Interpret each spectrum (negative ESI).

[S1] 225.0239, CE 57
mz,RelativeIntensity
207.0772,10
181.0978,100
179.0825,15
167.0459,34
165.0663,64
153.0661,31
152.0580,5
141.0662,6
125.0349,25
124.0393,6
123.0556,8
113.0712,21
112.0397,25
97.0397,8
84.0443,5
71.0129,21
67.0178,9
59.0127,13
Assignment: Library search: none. Formula: undetermined. Low-mass fragments fit 71.0129 C3H3O2-, 59.0127 C2H3O2-. The spectrum may be mixed. Elutes at 1.1 min.

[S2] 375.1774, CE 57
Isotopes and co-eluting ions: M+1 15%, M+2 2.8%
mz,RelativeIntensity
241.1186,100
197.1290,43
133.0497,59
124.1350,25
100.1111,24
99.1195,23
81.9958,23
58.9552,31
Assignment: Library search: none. Formula candidates: C16H27N2O8- (score 0.25, explains 59%). Low-mass fragments fit 100.1111 C6H14N-. Elutes at 1.5 min.

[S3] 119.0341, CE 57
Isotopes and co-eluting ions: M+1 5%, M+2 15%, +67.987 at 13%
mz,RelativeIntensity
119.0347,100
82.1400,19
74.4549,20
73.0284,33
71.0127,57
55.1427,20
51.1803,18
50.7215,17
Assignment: Ion formula C4H7O4-; adduct and structure open. Elutes at 2.5 min.

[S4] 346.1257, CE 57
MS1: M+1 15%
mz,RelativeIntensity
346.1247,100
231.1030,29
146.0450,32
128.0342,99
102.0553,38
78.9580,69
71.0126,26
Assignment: Tentative composition C13H20N3O8-. Estimated probability 0.71. Elutes at 2.9 min.
Assigned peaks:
  71.0126 C3H3O2-
  102.0553 C4H8NO2-
  128.0342 C5H6NO3-
  146.0450 C5H8NO4-
  346.1247 C13H20N3O8- (precursor)

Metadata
MS platform: Thermo Q Exactive HF hybrid Orbitrap
Study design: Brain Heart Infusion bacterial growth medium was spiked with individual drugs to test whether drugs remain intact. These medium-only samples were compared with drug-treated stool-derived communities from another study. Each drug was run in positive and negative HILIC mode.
Material: bacterial growth medium
Run type: medium control
Medium: Brain Heart Infusion
Dose: 20 µM
Treatment: vehicle (DMSO)
Data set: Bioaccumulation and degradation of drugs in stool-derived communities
